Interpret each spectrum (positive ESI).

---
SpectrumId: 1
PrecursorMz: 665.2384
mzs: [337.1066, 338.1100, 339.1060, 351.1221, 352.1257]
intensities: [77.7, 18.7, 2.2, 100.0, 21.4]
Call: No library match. Formula candidates: C39H37O10+ 0.16. Elutes at 6.4 min.

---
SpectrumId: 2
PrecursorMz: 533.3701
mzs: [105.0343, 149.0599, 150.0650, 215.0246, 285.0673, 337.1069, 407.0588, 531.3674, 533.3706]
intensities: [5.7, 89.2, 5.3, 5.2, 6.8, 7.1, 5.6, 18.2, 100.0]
ann: ["C7H5O+", "C9H9O2+", null, null, null, null, null, null, null]
Call: Tentative composition C26H54NaO9+. Another ion of the same compound would help confirm this. Estimated probability 0.59. Elutes at 6.4 min.

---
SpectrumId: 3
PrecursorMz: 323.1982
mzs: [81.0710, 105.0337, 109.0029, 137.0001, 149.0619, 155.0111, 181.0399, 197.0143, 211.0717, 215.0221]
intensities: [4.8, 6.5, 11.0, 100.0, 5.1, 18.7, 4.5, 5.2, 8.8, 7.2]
ann: ["C6H9+", "C7H5O+", null, "C3H6O4P+", "C9H9O2+", null, null, null, "C7H16O5P+", null]
Call: Likely butyl 3-dibutoxyphosphorylpropanoate, CCCCOC(=O)CCP(=O)(OCCCC)OCCCC (C15H31O5P, [M+H]+). Estimated probability 0.71. Elutes at 6.5 min.
Candidates for C15H31O5P [M+H]+, with the chance of each: butyl 3-dibutoxyphosphorylpropanoate, CCCCOC(=O)CCP(=O)(OCCCC)OCCCC 71%; other 29%

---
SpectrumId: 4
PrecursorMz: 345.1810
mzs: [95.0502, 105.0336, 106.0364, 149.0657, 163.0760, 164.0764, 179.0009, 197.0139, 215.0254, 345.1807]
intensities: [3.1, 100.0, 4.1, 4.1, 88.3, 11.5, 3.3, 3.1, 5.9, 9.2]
ann: [null, "C7H5O+", null, null, "C10H11O2+", null, null, null, null, "C15H31NaO5P+ precursor"]
Call: [M+Na]+ of C15H31O5P; best candidate, uncertain: butyl 3-dibutoxyphosphorylpropanoate, CCCCOC(=O)CCP(=O)(OCCCC)OCCCC. Another ion of the same compound would help confirm this. Estimated probability 0.68. Elutes at 6.5 min.

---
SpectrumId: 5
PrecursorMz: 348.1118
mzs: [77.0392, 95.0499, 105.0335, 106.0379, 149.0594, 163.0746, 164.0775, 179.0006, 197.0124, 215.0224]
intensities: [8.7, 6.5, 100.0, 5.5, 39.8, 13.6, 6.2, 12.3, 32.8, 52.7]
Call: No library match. Formula candidates: C16H19N3O4P+ 0.10. Fragments with one fitting formula: 77.0392 C6H5+. Elutes at 6.6 min.

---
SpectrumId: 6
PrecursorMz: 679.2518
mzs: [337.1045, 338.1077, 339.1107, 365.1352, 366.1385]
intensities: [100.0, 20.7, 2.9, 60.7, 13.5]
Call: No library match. Formula candidates: C40H39O10+ 0.13. Elutes at 6.6 min.

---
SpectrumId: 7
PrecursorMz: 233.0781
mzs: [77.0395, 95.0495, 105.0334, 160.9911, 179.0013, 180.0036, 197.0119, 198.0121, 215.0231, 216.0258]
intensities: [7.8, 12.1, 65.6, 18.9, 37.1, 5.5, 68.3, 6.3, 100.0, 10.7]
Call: Composition C11H14NaO4+; not identified further. Another ion of the same compound would help confirm this. Some main peaks are unassigned, so the spectrum may be mixed. Elutes at 6.6 min.

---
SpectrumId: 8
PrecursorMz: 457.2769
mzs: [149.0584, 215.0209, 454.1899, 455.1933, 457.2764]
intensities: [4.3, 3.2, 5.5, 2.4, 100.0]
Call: Composition C22H42NaO8+; not identified further. A better scan would help confirm this. Elutes at 6.7 min.

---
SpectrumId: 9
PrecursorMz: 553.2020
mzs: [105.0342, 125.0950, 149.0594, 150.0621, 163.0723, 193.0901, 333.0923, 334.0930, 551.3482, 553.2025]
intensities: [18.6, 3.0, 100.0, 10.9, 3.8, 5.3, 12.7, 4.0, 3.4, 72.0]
ann: ["C7H5O+", null, null, null, null, null, "C15H18NaO7+", null, null, "C28H34NaO10+ precursor"]
Call: Likely formula C28H34O10 ([M+Na]+, ion C28H34NaO10+). Estimated probability 0.74. Elutes at 6.7 min.
Candidates for C28H34O10 [M+Na]+, with the chance of each: bis[2-(2-benzoyloxyethoxy)ethyl] hexanedioate, O=C(CCCCC(=O)OCCOCCOC(=O)c1ccccc1)OCCOCCOC(=O)c1ccccc1 30%; other 70%

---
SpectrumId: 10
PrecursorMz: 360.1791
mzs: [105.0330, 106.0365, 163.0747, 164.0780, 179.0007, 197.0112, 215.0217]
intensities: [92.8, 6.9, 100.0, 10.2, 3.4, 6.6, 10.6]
ann: ["C7H5O+", null, "C10H11O2+", null, null, null, null]
Call: [M+NH4]+ of C20H22O5; best candidate, uncertain: Di(propylene glycol) dibenzoate, CC(COCC(C)OC(=O)c1ccccc1)OC(=O)c1ccccc1. Likely class: Benzene and substituted derivatives. Estimated probability 0.62. Elutes at 6.8 min.
Candidates for C20H22O5 [M+NH4]+, with the chance of each: Di(propylene glycol) dibenzoate, CC(COCC(C)OC(=O)c1ccccc1)OC(=O)c1ccccc1 62%; 2-(2-benzoyloxypropoxy)propyl benzoate, CC(COC(=O)c1ccccc1)OCC(C)OC(=O)c1ccccc1 14%; 2-(1-benzoyloxypropan-2-yloxy)propyl benzoate, CC(COC(=O)c1ccccc1)OC(C)COC(=O)c1ccccc1 6%; 3-(3-benzoyloxypropoxy)propyl benzoate, O=C(OCCCOCCCOC(=O)c1ccccc1)c1ccccc1 4%; other 14%

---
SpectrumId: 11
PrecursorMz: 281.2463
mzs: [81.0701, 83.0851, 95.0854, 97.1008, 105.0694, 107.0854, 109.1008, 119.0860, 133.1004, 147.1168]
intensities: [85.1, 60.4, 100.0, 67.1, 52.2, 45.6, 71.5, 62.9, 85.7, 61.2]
ann: ["C6H9+", "C6H11+", "C7H11+", "C7H13+", "C8H9+", "C8H11+", "C8H13+", "C9H11+", "C10H13+", "C11H15+"]
Call: Tentative composition C18H33O2+. A better scan would help confirm this. Estimated probability 0.80. Elutes at 6.8 min.

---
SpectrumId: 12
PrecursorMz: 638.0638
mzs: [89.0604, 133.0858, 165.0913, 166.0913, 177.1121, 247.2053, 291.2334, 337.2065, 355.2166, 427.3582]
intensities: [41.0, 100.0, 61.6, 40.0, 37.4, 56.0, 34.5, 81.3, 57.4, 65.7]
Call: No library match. Formula: undetermined. Fragments with one fitting formula: 89.0604 C4H9O2+. Elutes at 6.9 min.

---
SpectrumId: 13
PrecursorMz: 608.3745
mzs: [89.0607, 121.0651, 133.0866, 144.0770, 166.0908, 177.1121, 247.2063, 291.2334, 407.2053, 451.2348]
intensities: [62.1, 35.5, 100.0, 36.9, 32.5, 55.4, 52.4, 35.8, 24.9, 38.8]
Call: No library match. Formula: undetermined. Fragments with one fitting formula: 89.0607 C4H9O2+. Elutes at 6.9 min.

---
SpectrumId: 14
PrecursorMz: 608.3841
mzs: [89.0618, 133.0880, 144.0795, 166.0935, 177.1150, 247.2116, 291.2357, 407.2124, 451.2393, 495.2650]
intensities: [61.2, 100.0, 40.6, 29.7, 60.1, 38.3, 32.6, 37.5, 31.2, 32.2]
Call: Tentative composition C26H58NO14+. A better scan would help confirm this. Elutes at 6.9 min.

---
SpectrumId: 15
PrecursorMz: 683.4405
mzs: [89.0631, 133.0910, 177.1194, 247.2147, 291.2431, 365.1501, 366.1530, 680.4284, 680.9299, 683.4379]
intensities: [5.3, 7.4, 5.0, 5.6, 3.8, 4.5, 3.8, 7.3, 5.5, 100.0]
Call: Tentative composition C35H64NaO11+. A better scan would help confirm this. Elutes at 7.0 min.

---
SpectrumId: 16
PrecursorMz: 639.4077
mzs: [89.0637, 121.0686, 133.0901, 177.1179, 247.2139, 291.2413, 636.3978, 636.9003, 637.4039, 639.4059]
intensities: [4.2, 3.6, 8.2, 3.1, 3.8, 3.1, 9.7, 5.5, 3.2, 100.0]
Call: Tentative composition C33H60NaO10+. A better scan would help confirm this. Elutes at 7.0 min.

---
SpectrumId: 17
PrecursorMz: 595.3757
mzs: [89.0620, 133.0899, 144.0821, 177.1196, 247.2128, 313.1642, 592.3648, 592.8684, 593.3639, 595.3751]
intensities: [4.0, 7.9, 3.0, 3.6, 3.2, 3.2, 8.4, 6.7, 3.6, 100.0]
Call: Tentative composition C31H56NaO9+. A better scan would help confirm this. Elutes at 7.1 min.

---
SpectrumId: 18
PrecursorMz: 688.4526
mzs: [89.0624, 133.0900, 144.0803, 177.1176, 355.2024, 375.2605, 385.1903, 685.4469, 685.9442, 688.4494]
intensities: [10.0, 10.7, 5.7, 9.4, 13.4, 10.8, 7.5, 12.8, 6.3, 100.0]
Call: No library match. Formula: undetermined. Elutes at 7.2 min.

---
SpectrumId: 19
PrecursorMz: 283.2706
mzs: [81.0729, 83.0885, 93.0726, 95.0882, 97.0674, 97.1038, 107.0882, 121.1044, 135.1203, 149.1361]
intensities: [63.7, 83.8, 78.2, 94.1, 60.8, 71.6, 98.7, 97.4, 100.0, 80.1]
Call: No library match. Formula: undetermined. Elutes at 7.2 min.

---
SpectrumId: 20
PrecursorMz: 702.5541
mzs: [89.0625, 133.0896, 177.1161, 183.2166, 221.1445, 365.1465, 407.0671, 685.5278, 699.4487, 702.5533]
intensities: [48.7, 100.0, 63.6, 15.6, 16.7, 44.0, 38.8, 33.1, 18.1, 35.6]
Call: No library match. Formula: undetermined. Neutral losses: NH3 to 685.5278. Elutes at 7.4 min.

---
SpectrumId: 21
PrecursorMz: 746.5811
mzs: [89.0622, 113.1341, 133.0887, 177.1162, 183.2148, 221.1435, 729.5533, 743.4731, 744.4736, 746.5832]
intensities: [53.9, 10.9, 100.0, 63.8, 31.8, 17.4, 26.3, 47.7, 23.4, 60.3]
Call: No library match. Formula: undetermined. Neutral losses: NH3 to 729.5533. Fragments with one fitting formula: 113.1341 C8H17+. Elutes at 7.4 min.

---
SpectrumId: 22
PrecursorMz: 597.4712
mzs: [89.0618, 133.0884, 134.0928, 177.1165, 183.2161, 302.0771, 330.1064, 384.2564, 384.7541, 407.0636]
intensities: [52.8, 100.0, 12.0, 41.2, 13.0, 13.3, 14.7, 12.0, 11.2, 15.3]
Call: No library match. Formula: undetermined. Fragments with one fitting formula: 89.0618 C4H9O2+. Elutes at 7.5 min.

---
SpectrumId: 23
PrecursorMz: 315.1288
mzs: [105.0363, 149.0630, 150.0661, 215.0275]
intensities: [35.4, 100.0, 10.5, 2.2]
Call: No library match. Formula candidates: C16H19N4OS+ 0.16. Elutes at 7.7 min.

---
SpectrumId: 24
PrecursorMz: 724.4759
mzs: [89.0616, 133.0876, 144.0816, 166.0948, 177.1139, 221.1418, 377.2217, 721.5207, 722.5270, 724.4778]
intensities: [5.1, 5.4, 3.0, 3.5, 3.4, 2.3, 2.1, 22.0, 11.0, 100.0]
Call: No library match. Formula: undetermined. Fragments with one fitting formula: 89.0616 C4H9O2+. Elutes at 7.7 min.

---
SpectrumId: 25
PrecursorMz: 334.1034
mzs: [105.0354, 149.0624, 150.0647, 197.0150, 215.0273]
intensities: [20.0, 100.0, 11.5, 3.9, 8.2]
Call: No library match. Formula candidates: C16H20N3OS2+ 0.30. Elutes at 8.0 min.

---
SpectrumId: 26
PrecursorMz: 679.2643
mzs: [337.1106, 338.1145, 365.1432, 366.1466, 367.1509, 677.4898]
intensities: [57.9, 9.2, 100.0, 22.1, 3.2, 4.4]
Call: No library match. Formula candidates: C33H43O15+ 0.21. Elutes at 8.0 min.

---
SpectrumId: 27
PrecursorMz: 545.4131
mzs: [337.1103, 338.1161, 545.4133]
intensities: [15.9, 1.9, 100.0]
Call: Tentative composition C32H58NaO5+. Another ion of the same compound would help confirm this. Elutes at 8.0 min.

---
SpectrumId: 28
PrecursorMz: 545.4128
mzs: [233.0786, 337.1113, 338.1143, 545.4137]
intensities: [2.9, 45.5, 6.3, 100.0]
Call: Tentative composition C32H58NaO5+. Another ion of the same compound would help confirm this. Elutes at 8.0 min.

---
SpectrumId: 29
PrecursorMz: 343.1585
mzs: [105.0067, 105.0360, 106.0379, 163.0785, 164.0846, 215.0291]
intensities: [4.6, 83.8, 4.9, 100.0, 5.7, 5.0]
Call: Tentative composition C20H23O5+. A better scan would help confirm this. Some main peaks are unassigned, so the spectrum may be mixed. Elutes at 8.0 min.

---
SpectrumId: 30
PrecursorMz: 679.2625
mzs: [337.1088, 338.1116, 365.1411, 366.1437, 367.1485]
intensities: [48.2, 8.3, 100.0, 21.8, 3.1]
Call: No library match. Formula candidates: C33H43O15+ 0.34. Elutes at 8.6 min.

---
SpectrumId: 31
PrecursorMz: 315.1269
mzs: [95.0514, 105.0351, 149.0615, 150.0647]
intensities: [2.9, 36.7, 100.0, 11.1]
ann: [null, "C7H5O+", "C9H9O2+", null]
Call: Likely Diethylene glycol dibenzoate, O=C(OCCOCCOC(=O)c1ccccc1)c1ccccc1 or a close isomer (C18H18O5, [M+H]+). Estimated probability 0.89. Elutes at 8.8 min.
Candidates for C18H18O5 [M+H]+, with the chance of each: Diethylene glycol dibenzoate, O=C(OCCOCCOC(=O)c1ccccc1)c1ccccc1 45%; other 55%

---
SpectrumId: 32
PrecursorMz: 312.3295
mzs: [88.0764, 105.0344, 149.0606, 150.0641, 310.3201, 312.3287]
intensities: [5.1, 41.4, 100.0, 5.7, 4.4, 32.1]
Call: Composition C20H42NO+; not identified further. A better scan would help confirm this. Some main peaks are unassigned, so the spectrum may be mixed. Elutes at 8.9 min.

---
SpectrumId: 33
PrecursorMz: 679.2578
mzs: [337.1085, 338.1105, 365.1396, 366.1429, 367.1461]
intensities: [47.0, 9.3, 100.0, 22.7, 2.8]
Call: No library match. Formula candidates: C33H43O15+ 0.29. Elutes at 9.2 min.

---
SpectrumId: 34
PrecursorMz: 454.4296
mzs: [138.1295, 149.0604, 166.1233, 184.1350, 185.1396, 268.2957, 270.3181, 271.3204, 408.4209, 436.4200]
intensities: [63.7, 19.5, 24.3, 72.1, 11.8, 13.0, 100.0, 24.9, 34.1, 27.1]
ann: ["C9H16N+", null, "C10H16NO+", "C10H18NO2+", null, null, "C18H40N+", null, "C27H54NO+ loss of CH2O2", "C28H54NO2+ loss of H2O"]
Call: [M+H]+ of C28H55NO3; a weak lead is 10-(octadecylamino)-10-oxodecanoic acid, CCCCCCCCCCCCCCCCCCNC(=O)CCCCCCCCC(=O)O or something close to it. Likely class: Fatty Acyls. A better scan would help confirm this. Estimated probability 0.61. Elutes at 9.2 min.
Candidates for C28H55NO3 [M+H]+, with the chance of each: 10-(octadecylamino)-10-oxodecanoic acid, CCCCCCCCCCCCCCCCCCNC(=O)CCCCCCCCC(=O)O 61%; other 39%

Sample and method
Source: Homo sapiens
Instrument: maXis
Preparation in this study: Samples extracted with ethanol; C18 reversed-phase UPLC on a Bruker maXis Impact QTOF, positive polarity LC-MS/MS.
Sample metadata: method: C18 RP-UPLC maXis Impact positive mode; clinical group: healthy late preterm infant; material: feces
